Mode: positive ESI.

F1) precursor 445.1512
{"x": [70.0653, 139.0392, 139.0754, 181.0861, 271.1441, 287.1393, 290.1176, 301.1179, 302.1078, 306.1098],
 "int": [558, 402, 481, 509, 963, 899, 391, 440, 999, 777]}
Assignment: Small ions: 139.0754 C8H11O2+, 139.0392 C7H7O3+, 70.0653 C4H8N+. Commonly read as 70.0653 (proline immonium), though other structures fit. RT 3.6 min.

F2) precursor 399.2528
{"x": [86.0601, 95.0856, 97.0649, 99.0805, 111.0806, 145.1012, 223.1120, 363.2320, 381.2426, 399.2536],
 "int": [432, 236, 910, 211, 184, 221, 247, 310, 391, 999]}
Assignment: Neutral losses: H2O to 381.2426, 2 H2O to 363.2320. Small ions: 145.1012 C11H13+, 111.0806 C7H11O+, 99.0805 C6H11O+, 97.0649 C6H9O+, 95.0856 C7H11+, 86.0601 C4H8NO+. RT 3.7 min.

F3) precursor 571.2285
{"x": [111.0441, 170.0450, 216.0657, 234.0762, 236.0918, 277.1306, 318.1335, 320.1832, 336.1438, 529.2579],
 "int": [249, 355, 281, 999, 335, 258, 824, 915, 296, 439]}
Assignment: Small ions: 170.0450 C7H8NO4+, 111.0441 C6H7O2+. Tentative formulas, best first: C29H35N2O10+ 0.28. RT 3.3 min.

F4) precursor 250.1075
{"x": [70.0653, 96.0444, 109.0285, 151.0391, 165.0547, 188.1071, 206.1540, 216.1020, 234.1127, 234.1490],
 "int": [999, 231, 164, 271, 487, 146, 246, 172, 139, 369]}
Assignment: Ion formula probably C13H16NO4+. Estimated probability 0.76. RT 3.2 min.
Fragment ions: 70.0653 C4H8N+ (C9H8O4 lost); 96.0444 C5H6NO+ (C8H10O3 lost); 109.0285 C6H5O2+ (C7H11NO2 lost); 151.0391 C8H7O3+ (C5H9NO lost); 165.0547 C9H9O3+ (C4H7NO lost); 188.1071 C12H14NO+ (CH2O3 lost)

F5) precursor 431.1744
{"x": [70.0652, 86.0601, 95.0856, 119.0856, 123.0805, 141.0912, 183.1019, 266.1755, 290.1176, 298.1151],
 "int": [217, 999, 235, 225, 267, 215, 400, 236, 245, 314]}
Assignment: Small ions: 141.0912 C8H13O2+, 123.0805 C8H11O+, 119.0856 C9H11+, 95.0856 C7H11+, 86.0601 C4H8NO+, 70.0652 C4H8N+. Commonly read as 70.0652 (proline immonium), though other structures fit. RT 3.8 min.

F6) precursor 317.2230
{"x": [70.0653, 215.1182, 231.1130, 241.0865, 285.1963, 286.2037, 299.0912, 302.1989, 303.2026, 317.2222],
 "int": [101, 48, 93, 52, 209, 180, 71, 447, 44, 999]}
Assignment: Neutral losses: CH4O to 285.1963. Tentative formulas, best first: C19H29N2O2+ 0.82. Top candidate: [M+H]+ of C19H28N2O2. Assuming C19H29N2O2+: assigned ions: 285.1963 C18H25N2O+, 231.1130 C13H15N2O2+, 215.1182 C13H15N2O+, 70.0653 C4H8N+. RT 3.9 min.

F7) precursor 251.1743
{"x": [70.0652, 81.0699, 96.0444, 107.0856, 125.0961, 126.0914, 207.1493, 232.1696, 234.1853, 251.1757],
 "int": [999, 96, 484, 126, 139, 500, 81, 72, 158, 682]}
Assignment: Possibly a dimer of the ion at 126.0914. Small ions: 126.0914 C7H12NO+, 125.0961 C8H13O+, 107.0856 C8H11+, 96.0444 C5H6NO+, 81.0699 C6H9+, 70.0652 C4H8N+. Commonly read as 70.0652 (proline immonium), though other structures fit. RT 3.9 min.

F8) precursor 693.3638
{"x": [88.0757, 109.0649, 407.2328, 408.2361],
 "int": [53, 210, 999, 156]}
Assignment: Small ions: 109.0649 C7H9O+, 88.0757 C4H10NO+. RT 3.9 min.

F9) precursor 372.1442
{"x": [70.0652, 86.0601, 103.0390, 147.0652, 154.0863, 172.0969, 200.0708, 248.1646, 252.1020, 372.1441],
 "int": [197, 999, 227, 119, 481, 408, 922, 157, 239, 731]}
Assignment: Ion formula C20H22NO6+; adduct and structure open. A better scan would help confirm this. Estimated probability 0.92. RT 3.9 min.
Fragment ions: 70.0652 C4H8N+; 86.0601 C4H8NO+; 103.0390 C4H7O3+; 147.0652 C6H11O4+; 154.0863 C8H12NO2+; 172.0969 C8H14NO3+; 200.0708 C12H10NO2+ (C8H12O4 lost); 252.1020 C16H14NO2+ (C4H8O4 lost); 372.1441 precursor

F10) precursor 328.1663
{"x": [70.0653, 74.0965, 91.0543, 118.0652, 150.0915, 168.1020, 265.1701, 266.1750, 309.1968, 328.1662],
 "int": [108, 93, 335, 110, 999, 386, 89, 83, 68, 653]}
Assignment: Small ions: 150.0915 C9H12NO+, 118.0652 C8H8N+, 91.0543 C7H7+, 74.0965 C4H12N+, 70.0653 C4H8N+. Commonly read as 91.0543 (benzyl or tropylium), though other structures fit. Tentative formulas, best first: C18H22N3O3+ 0.17. RT 3.2 min.

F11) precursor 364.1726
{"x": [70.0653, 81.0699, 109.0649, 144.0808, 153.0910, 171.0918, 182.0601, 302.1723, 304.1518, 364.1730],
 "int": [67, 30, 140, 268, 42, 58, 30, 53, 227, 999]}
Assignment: Likely formula C17H27NO6 ([M+Na]+, ion C17H27NNaO6+). This ion alone may not settle the call. Estimated probability 0.79. RT 3.7 min.
Fragment ions: 70.0653 C4H8N+; 81.0699 C6H9+; 109.0649 C7H9O+; 144.0808 C10H10N+; 153.0910 C9H13O2+; 182.0601 C12H8NO+ (C5H19NaO5 lost); 302.1723 C16H25NNaO3+ (CH2O3 lost); 304.1518 C15H23NNaO4+ (C2H4O2 lost); 364.1730 precursor

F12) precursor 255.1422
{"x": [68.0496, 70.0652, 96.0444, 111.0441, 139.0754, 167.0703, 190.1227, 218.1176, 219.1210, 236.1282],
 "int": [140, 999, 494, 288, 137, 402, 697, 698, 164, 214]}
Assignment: Likely formula C13H19NO4 ([M+H]+, ion C13H20NO4+). The selected precursor is its M+1 isotope peak. Estimated probability 0.84. RT 3.2 min.

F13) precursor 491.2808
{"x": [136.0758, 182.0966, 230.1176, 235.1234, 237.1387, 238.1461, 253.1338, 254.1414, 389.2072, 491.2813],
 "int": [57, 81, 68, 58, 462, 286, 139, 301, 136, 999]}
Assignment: Likely formula C32H34N4O ([M+H]+, ion C32H35N4O+). Estimated probability 0.73. RT 3.7 min.
Ranked candidates for C32H34N4O [M+H]+: c1ccc2nc(C3C(OC4C5CCN(CC5)C4c4ccc5ccccc5n4)C4CCN3CC4)ccc2c1 (0.19); CC=CC=Cc1nc(-c2ccccc2O)c(C2(C)c3ccc(N(C)C)cc3-c3cc(N(C)C)ccc32)[nH]1 (0.03); not listed (0.78)
Fragment ions: 136.0758 C8H10NO+; 182.0966 C13H12N+; 235.1234 C16H15N2+; 237.1387 C16H17N2+; 238.1461 C16H18N2+•; 253.1338 C16H17N2O+; 254.1414 C16H18N2O+•; 491.2813 precursor

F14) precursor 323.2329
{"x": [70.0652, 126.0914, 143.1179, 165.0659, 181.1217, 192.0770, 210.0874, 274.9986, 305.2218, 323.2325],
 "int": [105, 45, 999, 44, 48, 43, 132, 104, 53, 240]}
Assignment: Ion formula probably C18H31N2O3+. This ion alone may not settle the call. Estimated probability 0.76. RT 3.9 min.
Fragment ions: 70.0652 C4H8N+; 126.0914 C7H12NO+ (C11H19NO2 lost); 143.1179 C7H15N2O+ (C11H16O2 lost); 165.0659 C8H9N2O2+ (C10H22O lost); 181.1217 C11H17O2+ (C7H14N2O lost); 305.2218 C18H29N2O2+ (H2O lost); 323.2325 precursor

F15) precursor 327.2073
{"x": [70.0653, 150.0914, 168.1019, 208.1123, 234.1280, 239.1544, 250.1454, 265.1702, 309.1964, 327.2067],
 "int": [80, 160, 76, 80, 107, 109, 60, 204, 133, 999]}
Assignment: Ion formula probably C20H27N2O2+. Estimated probability 0.78. RT 3.2 min.
Fragment ions: 70.0653 C4H8N+; 150.0914 C9H12NO+ (C11H15NO lost); 168.1019 C9H14NO2+ (C11H13N lost); 208.1123 C15H14N+ (C5H13NO2 lost); 234.1280 C17H16N+ (C3H11NO2 lost); 239.1544 C16H19N2+ (C4H8O2 lost); 265.1702 C18H21N2+ (C2H6O2 lost); 309.1964 C20H25N2O+ (H2O lost); 327.2067 precursor

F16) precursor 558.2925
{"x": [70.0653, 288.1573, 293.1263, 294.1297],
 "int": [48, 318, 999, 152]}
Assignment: Not annotated. RT 4.1 min.

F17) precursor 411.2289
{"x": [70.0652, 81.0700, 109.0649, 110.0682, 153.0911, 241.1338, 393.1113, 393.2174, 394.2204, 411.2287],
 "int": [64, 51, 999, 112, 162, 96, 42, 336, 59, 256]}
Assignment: Neutral losses: H2O to 393.2174. Small ions: 153.0911 C9H13O2+, 109.0649 C7H9O+, 81.0700 C6H9+, 70.0652 C4H8N+. Tentative formulas, best first: C24H31N2O4+ 0.34. RT 4.0 min.

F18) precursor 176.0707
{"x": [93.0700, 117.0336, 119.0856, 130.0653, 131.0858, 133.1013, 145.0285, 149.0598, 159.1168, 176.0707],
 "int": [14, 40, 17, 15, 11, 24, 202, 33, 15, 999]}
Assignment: [M+H-H2O]+ of C10H11NO3; probably Ferulamide, COc1cc(C=CC(N)=O)ccc1O or a near isomer. Estimated probability 0.74. RT 4.0 min.
Ranked candidates for C10H11NO3 [M+H-H2O]+: Ferulamide, COc1cc(C=CC(N)=O)ccc1O (0.13); not listed (0.87)
Fragment ions: 93.0700 C7H9+ (C3HNO2 lost); 117.0336 C8H5O+ (C2H5NO lost); 130.0653 C9H8N+ (CH2O2 lost); 145.0285 C9H5O2+ (CH5N lost); 149.0598 C9H9O2+ (HCN lost); 176.0707 precursor

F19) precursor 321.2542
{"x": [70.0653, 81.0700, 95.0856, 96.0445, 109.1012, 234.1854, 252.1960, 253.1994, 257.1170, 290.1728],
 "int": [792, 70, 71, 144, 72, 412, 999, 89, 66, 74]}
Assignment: Likely formula C19H32N2O2 ([M+H]+, ion C19H33N2O2+). Estimated probability 0.74. RT 4.0 min.
Fragment ions: 70.0653 C4H8N+; 81.0700 C6H9+; 95.0856 C7H11+; 96.0445 C5H6NO+; 109.1012 C8H13+; 234.1854 C15H24NO+ (C4H9NO lost); 252.1960 C15H26NO2+ (C4H7N lost)

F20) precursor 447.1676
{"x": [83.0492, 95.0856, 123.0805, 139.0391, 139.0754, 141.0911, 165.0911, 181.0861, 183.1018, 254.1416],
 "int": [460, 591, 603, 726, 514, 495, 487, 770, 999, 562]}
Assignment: Small ions: 141.0911 C8H13O2+, 139.0754 C8H11O2+, 139.0391 C7H7O3+, 123.0805 C8H11O+, 95.0856 C7H11+, 83.0492 C5H7O+. Tentative formulas, best first: C22H28N2O6P+ 0.44. RT 3.4 min.

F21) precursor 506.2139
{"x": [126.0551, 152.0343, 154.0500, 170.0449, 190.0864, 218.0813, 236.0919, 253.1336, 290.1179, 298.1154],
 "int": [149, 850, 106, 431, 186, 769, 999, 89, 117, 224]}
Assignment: Small ions: 170.0449 C7H8NO4+, 154.0500 C7H8NO3+, 126.0551 C6H8NO2+. Tentative formulas, best first: C24H32N3O9+ 0.33. RT 3.6 min.

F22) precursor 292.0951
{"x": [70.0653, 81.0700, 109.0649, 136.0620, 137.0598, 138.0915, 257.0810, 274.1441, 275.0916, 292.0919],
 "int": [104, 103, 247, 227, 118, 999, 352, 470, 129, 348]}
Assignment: Small ions: 138.0915 C8H12NO+, 137.0598 C8H9O2+, 136.0620 C5H6N5+, 109.0649 C7H9O+, 81.0700 C6H9+, 70.0653 C4H8N+. Commonly read as 136.0620 (protonated adenine), though other structures fit. RT 3.2 min.

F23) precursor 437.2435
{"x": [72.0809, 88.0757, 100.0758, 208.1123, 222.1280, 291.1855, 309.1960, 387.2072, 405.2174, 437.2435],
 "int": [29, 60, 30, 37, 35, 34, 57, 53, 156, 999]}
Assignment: Ion formula probably C26H33N2O4+. Estimated probability 0.76. RT 3.6 min.
Fragment ions: 72.0809 C4H10N+; 88.0757 C4H10NO+; 100.0758 C5H10NO+; 208.1123 C15H14N+; 222.1280 C16H16N+; 291.1855 C20H23N2+ (C6H10O4 lost); 309.1960 C20H25N2O+ (C6H8O3 lost); 387.2072 C25H27N2O2+ (CH6O2 lost); 405.2174 C25H29N2O3+ (CH4O lost); 437.2435 precursor

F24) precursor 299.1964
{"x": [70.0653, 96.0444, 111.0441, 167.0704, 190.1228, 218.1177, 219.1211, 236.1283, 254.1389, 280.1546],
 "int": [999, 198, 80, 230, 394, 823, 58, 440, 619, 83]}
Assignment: Ion formula probably C15H27N2O4+. Estimated probability 0.59. RT 3.1 min.
Fragment ions: 70.0653 C4H8N+; 96.0444 C5H6NO+; 111.0441 C6H7O2+ (C9H20N2O2 lost); 167.0704 C9H11O3+ (C6H16N2O lost); 190.1228 C12H16NO+ (C3H11NO3 lost); 218.1177 C13H16NO2+ (C2H11NO2 lost); 236.1283 C13H18NO3+ (C2H9NO lost); 254.1389 C13H20NO4+ (C2H7N lost)

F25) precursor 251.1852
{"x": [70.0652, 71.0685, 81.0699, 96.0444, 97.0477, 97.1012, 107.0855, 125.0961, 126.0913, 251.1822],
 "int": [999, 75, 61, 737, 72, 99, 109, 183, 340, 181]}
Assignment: Small ions: 126.0913 C7H12NO+, 96.0444 C5H6NO+, 70.0652 C4H8N+. Commonly read as 70.0652 (proline immonium), though other structures fit. RT 3.9 min.

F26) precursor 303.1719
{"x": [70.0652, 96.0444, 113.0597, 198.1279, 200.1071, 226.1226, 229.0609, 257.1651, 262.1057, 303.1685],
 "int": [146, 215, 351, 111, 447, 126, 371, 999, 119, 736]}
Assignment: Small ions: 113.0597 C6H9O2+, 96.0444 C5H6NO+, 70.0652 C4H8N+. RT 3.7 min.

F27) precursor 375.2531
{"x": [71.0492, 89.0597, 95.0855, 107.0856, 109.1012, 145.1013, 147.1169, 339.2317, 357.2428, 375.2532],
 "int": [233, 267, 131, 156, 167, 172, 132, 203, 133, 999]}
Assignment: Neutral losses: H2O to 357.2428, 2 H2O to 339.2317. Small ions: 147.1169 C11H15+, 145.1013 C11H13+, 109.1012 C8H13+, 107.0856 C8H11+, 95.0855 C7H11+, 89.0597 C4H9O2+, 71.0492 C4H7O+. Commonly read as 89.0597 (polyethylene glycol unit), though other structures fit. RT 4.0 min.

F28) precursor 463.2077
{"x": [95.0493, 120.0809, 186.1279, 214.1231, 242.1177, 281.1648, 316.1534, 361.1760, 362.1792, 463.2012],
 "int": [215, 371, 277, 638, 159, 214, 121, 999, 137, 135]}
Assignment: Ion formula probably C23H31N2O8+. Estimated probability 0.59. RT 3.3 min.
Fragment ions: 95.0493 C6H7O+; 120.0809 C8H10N+; 186.1279 C13H16N+; 214.1231 C14H16NO+; 242.1177 C15H16NO2+; 281.1648 C18H21N2O+ (C5H10O7 lost); 361.1760 C19H25N2O5+ (C4H6O3 lost)

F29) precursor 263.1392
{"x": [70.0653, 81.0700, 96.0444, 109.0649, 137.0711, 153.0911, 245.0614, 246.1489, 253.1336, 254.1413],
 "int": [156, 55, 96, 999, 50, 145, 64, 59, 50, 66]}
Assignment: Likely formula C14H18N2O3 ([M+H]+, ion C14H19N2O3+). Estimated probability 0.86. RT 3.3 min.
Fragment ions: 70.0653 C4H8N+ (C10H11NO3 lost); 81.0700 C6H9+ (C8H10N2O3 lost); 96.0444 C5H6NO+ (C9H13NO2 lost); 109.0649 C7H9O+ (C7H10N2O2 lost); 137.0711 C7H9N2O+ (C7H10O2 lost); 153.0911 C9H13O2+ (C5H6N2O lost)

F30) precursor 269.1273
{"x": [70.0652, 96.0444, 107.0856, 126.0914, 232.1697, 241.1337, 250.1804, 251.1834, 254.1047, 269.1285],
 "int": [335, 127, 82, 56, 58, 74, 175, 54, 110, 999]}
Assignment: Small ions: 126.0914 C7H12NO+, 107.0856 C8H11+, 96.0444 C5H6NO+, 70.0652 C4H8N+. Commonly read as 70.0652 (proline immonium), though other structures fit. RT 3.8 min.

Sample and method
Organism listed for the study: Alternaria
Acquired on: Q Exactive
Study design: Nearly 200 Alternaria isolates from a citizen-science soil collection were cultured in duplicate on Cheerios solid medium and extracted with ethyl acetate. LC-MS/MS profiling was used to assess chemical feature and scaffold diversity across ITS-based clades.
Extract: ethyl acetate
Material: fungal culture extract
Method: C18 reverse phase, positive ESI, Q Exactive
Time: 3 weeks
Study: Chemical and Genetic Fungal Diversity
Accession: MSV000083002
